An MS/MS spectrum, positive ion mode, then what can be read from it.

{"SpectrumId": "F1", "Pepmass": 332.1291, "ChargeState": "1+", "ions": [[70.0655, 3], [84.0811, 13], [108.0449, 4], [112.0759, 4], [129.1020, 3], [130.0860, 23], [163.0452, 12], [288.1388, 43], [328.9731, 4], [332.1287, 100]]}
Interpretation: Losses from the precursor: CO2 to 288.1388. Best ion formula, uncertain: C16H23NNaO3S+. This ion alone may not settle the call. It comes off at 119 s.

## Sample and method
Species: Mus musculus
Acquired on: Q Exactive
Sample: sleep: ad libitum; latitude and longitude as deposited: 42.06 N, 87.67 W; treatment: BBS (control); method: C18 reverse phase, positive mode, Q Exactive; material: stool; extract: methanol-water (1:1); strain: C57BL/6N; time: surgery
Data set: ONR Primary - Stool
